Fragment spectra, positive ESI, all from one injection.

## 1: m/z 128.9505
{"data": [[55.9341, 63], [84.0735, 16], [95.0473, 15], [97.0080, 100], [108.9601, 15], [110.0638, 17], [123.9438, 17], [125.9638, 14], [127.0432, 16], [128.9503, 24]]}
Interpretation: Tentative composition C2H3Cl2O2+. A better scan would help confirm this. Some main peaks are unassigned, so the spectrum may be mixed. It comes off at 70 s.

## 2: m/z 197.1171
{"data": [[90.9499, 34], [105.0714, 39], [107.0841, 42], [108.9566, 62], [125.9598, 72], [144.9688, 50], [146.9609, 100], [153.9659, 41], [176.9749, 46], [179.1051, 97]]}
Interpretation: Tentative composition C11H17O3+. Some main peaks are unassigned, so the spectrum may be mixed. It comes off at 70 s.

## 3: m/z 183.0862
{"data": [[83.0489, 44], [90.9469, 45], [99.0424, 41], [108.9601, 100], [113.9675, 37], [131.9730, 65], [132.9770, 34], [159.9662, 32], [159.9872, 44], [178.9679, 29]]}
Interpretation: Unknown. It comes off at 71 s.

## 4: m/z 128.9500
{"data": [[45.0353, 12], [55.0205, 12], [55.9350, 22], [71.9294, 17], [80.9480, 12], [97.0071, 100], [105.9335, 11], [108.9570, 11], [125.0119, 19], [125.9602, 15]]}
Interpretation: Tentative composition C2H3Cl2O2+. A better scan would help confirm this. Some main peaks are unassigned, so the spectrum may be mixed. It comes off at 71 s.

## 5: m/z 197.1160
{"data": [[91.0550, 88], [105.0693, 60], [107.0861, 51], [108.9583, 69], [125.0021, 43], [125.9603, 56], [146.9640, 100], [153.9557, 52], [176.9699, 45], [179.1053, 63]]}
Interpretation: Tentative composition C11H17O3+. Some main peaks are unassigned, so the spectrum may be mixed. It comes off at 72 s.

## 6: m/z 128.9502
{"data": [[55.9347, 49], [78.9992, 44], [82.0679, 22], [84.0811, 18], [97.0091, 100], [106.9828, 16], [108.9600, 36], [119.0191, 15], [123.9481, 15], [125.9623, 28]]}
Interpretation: No annotation. It comes off at 73 s.

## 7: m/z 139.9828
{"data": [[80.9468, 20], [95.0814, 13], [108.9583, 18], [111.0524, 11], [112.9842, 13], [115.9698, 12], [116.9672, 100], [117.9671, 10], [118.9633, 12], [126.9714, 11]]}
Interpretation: Likely inorganic or metal-containing ion. Estimated probability 0.65. It comes off at 74 s.

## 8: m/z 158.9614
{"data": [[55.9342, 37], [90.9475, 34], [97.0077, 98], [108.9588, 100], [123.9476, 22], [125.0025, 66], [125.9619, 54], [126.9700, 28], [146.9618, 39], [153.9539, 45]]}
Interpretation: Likely inorganic or metal-containing ion. Estimated probability 0.80. It comes off at 76 s.

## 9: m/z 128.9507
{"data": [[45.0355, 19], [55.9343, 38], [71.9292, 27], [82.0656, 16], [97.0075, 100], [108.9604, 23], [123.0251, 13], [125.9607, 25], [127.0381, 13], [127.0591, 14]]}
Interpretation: Tentative composition C2H3Cl2O2+. A better scan would help confirm this. Some main peaks are unassigned, so the spectrum may be mixed. It comes off at 76 s.

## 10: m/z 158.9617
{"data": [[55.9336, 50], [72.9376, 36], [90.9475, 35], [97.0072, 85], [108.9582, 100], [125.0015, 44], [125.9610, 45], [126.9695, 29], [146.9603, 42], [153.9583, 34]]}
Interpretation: Likely inorganic or metal-containing ion. Estimated probability 0.80. It comes off at 77 s.

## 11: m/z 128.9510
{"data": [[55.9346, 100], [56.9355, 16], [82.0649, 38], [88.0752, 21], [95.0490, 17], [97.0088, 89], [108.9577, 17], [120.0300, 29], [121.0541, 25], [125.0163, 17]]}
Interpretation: Unassigned. It comes off at 77 s.

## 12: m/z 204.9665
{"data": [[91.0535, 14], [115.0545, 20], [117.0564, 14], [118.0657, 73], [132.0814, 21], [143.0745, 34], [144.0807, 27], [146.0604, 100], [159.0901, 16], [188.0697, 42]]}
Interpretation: Not annotated. It comes off at 78 s.

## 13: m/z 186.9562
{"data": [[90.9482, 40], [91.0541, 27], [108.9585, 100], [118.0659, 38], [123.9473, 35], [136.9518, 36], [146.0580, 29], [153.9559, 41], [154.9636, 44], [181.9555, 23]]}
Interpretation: Likely inorganic or metal-containing ion. Estimated probability 0.65. It comes off at 78 s.

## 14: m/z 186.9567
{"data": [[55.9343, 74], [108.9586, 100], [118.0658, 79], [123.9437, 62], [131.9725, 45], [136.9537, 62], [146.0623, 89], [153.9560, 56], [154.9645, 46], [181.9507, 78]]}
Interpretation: Likely inorganic or metal-containing ion. Estimated probability 0.65. It comes off at 79 s.

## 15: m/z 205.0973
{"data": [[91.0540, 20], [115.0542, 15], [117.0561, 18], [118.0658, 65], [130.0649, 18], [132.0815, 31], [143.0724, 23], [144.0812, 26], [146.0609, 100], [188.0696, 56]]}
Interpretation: [M+H]+ of C11H12N2O2; best candidate, uncertain: Tryptophan, NC(Cc1c[nH]c2ccccc12)C(=O)O. Estimated probability 0.69. It comes off at 79 s.
Possible structures for C11H12N2O2 [M+H]+ (probability): Tryptophan, NC(Cc1c[nH]c2ccccc12)C(=O)O 69%; not listed 31%
Peak formulas, by exact mass: 188.0696: C11H10NO2+ (NH3 lost); 146.0609: C9H8NO+ (C2H5NO lost); 144.0812: C10H10N+ (CH3NO2 lost); 143.0724: C10H9N+•; 132.0815: C9H10N+ (C2H3NO2 lost); 130.0649: C9H8N+ (C2H5NO2 lost); 118.0658: C8H8N+ (C3H5NO2 lost); 115.0542: C9H7+ (C2H6N2O2 lost); 91.0540: C7H7+

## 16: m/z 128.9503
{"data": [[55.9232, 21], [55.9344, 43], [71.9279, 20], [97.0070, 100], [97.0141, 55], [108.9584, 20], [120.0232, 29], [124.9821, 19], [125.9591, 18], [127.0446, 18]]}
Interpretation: Tentative composition C2H3Cl2O2+. Some main peaks are unassigned, so the spectrum may be mixed. It comes off at 79 s.

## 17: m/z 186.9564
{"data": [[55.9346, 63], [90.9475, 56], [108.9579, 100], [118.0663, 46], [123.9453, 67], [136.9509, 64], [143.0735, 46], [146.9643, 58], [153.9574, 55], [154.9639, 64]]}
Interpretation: Likely inorganic or metal-containing ion. Estimated probability 0.80. It comes off at 80 s.

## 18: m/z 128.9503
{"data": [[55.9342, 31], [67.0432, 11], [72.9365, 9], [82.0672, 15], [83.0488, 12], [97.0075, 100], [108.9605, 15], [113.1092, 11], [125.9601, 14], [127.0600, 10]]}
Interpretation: Tentative composition C2H3Cl2O2+. A better scan would help confirm this. Some main peaks are unassigned, so the spectrum may be mixed. It comes off at 80 s.

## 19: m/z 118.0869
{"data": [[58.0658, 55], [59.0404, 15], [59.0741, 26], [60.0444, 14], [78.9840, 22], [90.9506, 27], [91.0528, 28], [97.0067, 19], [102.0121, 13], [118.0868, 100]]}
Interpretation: Losses from the precursor: C2H4O2 to 58.0658. Low-mass fragments fit 60.0444 C2H6NO+, 58.0658 C3H8N+. It comes off at 81 s.

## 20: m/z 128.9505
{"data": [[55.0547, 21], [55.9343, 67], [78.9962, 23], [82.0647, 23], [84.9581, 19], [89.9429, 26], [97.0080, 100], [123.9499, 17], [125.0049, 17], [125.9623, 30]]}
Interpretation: Unassigned. It comes off at 81 s.

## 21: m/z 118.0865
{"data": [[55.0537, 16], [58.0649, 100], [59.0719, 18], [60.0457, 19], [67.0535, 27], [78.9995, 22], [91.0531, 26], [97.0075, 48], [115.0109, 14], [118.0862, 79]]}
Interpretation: Tentative composition C5H12NO2+. It comes off at 82 s.

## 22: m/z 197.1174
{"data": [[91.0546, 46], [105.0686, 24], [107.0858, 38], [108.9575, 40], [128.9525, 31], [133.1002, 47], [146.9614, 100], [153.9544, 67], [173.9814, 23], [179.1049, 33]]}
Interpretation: Tentative composition C11H17O3+. A better scan would help confirm this. Some main peaks are unassigned, so the spectrum may be mixed. It comes off at 82 s.

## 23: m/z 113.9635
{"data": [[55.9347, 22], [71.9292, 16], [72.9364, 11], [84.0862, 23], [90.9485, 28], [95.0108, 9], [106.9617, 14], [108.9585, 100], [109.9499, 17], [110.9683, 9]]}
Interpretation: Likely inorganic or metal-containing ion. Estimated probability 0.80. It comes off at 82 s.

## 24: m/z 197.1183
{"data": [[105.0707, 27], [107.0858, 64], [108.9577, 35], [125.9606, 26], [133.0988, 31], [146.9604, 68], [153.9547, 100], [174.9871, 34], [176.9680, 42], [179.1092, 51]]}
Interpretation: Losses from the precursor: H2O to 179.1092. Low-mass fragments fit 107.0858 C8H11+. It comes off at 83 s.

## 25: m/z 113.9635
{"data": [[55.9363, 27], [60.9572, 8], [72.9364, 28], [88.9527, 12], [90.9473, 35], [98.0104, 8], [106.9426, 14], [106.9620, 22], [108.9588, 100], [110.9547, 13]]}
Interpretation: Likely inorganic or metal-containing ion. Estimated probability 0.80. It comes off at 83 s.

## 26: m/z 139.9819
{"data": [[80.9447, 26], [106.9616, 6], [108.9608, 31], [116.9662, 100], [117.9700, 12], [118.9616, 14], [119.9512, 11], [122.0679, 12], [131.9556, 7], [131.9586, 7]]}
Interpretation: Likely inorganic or metal-containing ion. Estimated probability 0.65. It comes off at 84 s.

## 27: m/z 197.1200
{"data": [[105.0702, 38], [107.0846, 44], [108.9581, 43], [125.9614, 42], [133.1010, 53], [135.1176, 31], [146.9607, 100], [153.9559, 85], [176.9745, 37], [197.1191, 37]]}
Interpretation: Low-mass fragments fit 135.1176 C10H15+. It comes off at 84 s.

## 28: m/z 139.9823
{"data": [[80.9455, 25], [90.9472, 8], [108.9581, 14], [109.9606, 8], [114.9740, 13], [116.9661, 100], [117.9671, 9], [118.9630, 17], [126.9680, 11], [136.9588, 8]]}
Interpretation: Likely inorganic or metal-containing ion. Estimated probability 0.65. It comes off at 86 s.

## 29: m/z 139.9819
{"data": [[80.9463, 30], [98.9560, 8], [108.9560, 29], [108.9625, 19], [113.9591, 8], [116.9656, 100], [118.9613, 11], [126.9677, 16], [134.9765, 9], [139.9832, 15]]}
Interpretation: Likely inorganic or metal-containing ion. Estimated probability 0.65. It comes off at 87 s.

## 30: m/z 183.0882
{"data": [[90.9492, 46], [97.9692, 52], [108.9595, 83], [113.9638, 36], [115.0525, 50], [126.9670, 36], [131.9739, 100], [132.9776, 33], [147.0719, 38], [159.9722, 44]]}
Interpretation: Unknown. It comes off at 88 s.

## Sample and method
Species: Dictyotales
Mass spectrometer: UHPLC-ESI-MS qTof
Preparation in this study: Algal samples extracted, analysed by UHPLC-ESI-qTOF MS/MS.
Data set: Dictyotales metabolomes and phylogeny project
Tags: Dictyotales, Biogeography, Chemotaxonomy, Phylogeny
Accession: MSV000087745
